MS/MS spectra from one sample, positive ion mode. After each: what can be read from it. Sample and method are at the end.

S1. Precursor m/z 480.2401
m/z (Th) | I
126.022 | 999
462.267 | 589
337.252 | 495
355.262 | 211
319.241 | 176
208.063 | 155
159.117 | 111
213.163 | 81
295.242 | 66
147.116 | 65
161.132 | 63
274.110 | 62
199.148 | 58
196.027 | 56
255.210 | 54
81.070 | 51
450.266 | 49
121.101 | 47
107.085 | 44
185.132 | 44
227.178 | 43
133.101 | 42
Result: By mass alone: 161.132 C12H17+, 159.117 C12H15+, 147.116 C11H15+, 81.070 C6H9+. Observed at 768 s.

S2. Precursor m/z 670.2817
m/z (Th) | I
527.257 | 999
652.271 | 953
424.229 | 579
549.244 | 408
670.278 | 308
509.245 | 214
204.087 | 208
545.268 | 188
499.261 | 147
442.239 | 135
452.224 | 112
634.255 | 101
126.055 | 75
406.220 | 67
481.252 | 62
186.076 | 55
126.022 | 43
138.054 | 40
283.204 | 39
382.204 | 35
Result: Mass differences fit H2O to 652.271. By mass alone: 126.055 C6H8NO2+. Tentative formulas, best first: C39H44NO7S+ (score 0.11, explains 94%). Observed at 768 s.

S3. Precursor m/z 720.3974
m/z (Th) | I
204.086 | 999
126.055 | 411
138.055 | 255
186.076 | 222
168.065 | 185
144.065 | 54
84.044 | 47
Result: By mass alone: 168.065 C8H10NO3+, 144.065 C6H10NO3+, 138.055 C7H8NO2+, 126.055 C6H8NO2+. Observed at 770 s.

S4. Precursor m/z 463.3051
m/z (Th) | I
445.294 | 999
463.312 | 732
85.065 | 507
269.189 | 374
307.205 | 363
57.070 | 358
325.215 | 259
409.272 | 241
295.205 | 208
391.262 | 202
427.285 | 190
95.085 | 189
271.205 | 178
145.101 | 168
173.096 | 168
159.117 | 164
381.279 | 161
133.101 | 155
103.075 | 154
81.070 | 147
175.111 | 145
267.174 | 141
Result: Mass differences fit H2O to 445.294, 2 H2O to 427.285. By mass alone: 159.117 C12H15+, 145.101 C11H13+, 133.101 C10H13+, 103.075 C5H11O2+, 95.085 C7H11+, 85.065 C5H9O+, 81.070 C6H9+, 57.070 C4H9+. Tentative formulas, best first: C28H39N4O2+ (score 0.38, explains 100%). Observed at 771 s.

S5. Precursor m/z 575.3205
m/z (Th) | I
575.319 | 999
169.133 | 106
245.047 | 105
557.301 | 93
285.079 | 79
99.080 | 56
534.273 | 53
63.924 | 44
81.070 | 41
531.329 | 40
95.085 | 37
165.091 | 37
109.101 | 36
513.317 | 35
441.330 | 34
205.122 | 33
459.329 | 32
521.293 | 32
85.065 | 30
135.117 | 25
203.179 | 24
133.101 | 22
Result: By mass alone: 169.133 C9H17N2O+, 165.091 C10H13O2+, 135.117 C10H15+, 109.101 C8H13+, 99.080 C6H11O+, 95.085 C7H11+, 85.065 C5H9O+, 81.070 C6H9+. Observed at 772 s.

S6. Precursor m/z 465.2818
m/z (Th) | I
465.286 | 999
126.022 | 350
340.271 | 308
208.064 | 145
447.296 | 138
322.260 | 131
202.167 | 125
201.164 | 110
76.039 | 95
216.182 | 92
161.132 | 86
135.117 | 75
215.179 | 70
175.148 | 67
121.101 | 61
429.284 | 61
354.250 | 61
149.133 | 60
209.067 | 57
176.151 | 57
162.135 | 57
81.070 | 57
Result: By mass alone: 161.132 C12H17+, 149.133 C11H17+, 135.117 C10H15+, 121.101 C9H13+, 81.070 C6H9+, 76.039 C2H6NO2+. Observed at 772 s.

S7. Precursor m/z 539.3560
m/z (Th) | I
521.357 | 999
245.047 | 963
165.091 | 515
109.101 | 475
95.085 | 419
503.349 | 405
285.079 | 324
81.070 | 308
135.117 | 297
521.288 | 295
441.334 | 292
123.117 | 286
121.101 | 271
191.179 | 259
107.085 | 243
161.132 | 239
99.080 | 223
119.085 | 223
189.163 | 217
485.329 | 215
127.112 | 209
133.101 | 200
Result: Tentative composition C30H51O8+. Another ion of the same compound would help confirm this. Observed at 772 s.

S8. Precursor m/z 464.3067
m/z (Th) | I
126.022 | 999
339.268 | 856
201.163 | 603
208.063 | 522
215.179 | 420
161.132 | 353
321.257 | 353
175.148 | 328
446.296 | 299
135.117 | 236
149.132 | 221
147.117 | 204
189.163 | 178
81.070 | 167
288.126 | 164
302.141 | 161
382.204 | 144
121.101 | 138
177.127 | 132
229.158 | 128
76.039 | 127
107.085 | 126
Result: Mass differences fit H2O to 446.296. By mass alone: 161.132 C12H17+, 149.132 C11H17+, 147.117 C11H15+, 135.117 C10H15+, 121.101 C9H13+, 107.085 C8H11+, 81.070 C6H9+, 76.039 C2H6NO2+. Observed at 773 s.

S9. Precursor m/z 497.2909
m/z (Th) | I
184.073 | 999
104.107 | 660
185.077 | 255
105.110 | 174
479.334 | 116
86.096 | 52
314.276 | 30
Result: By mass alone: 104.107 C5H14NO+, 86.096 C5H12N+. Observed at 774 s.

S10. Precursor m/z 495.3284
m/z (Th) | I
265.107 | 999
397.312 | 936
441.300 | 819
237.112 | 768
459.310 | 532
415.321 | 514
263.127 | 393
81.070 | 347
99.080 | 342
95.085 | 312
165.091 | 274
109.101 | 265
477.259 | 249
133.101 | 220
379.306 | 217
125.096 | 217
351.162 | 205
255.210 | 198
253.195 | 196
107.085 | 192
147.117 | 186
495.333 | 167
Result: By mass alone: 147.117 C11H15+, 133.101 C10H13+, 125.096 C8H13O+, 109.101 C8H13+, 107.085 C8H11+, 99.080 C6H11O+, 95.085 C7H11+, 81.070 C6H9+. Observed at 774 s.

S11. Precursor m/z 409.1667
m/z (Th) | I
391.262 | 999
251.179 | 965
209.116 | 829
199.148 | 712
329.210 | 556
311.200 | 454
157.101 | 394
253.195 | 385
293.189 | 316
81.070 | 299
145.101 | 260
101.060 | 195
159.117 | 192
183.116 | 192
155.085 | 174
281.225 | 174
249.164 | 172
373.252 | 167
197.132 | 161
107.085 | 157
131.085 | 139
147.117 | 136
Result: Mass differences fit SO3 to 329.210. Tentative composition C21H29O6S+. Another ion of the same compound would help confirm this. Observed at 774 s.

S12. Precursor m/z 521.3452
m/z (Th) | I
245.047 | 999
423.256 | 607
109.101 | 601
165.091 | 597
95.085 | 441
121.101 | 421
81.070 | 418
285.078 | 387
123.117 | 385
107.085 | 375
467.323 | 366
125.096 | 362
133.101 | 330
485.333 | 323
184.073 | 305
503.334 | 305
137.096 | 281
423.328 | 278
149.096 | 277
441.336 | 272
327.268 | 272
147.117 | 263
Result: Mass differences fit H2O to 503.334. By mass alone: 133.101 C10H13+, 125.096 C8H13O+, 123.117 C9H15+, 121.101 C9H13+, 109.101 C8H13+, 107.085 C8H11+, 95.085 C7H11+, 81.070 C6H9+. Observed at 775 s.

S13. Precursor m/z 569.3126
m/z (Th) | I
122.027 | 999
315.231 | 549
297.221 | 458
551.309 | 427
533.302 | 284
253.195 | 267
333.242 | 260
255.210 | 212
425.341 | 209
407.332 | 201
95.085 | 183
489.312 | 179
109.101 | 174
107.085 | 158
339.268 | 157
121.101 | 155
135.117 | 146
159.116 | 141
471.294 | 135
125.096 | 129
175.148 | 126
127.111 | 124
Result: By mass alone: 159.116 C12H15+, 135.117 C10H15+, 127.111 C8H15O+, 125.096 C8H13O+, 121.101 C9H13+, 109.101 C8H13+, 107.085 C8H11+, 95.085 C7H11+. Observed at 775 s.

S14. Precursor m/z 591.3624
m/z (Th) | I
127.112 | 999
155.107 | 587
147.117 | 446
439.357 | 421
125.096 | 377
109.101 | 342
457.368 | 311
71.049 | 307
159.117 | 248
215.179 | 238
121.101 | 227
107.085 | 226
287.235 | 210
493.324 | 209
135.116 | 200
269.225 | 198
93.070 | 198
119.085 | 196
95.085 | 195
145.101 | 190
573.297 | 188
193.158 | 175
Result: By mass alone: 159.117 C12H15+, 155.107 C9H15O2+, 147.117 C11H15+, 127.112 C8H15O+, 125.096 C8H13O+, 121.101 C9H13+, 109.101 C8H13+, 71.049 C4H7O+. Tentative formulas, best first: C32H51N2O8+ (score 0.42, explains 88%). Observed at 775 s.

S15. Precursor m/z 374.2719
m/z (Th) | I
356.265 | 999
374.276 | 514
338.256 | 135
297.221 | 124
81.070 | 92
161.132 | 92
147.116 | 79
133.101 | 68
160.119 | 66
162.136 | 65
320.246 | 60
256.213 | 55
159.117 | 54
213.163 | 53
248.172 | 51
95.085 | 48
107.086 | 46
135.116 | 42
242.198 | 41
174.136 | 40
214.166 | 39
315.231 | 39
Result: By mass alone: 161.132 C12H17+, 159.117 C12H15+, 147.116 C11H15+, 133.101 C10H13+, 81.070 C6H9+. Observed at 775 s.

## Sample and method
Sample origin: Homo sapiens
Sample metadata: method: LC-MS/MS positive, data-dependent MS2 setting IE2; material: meconium
Title: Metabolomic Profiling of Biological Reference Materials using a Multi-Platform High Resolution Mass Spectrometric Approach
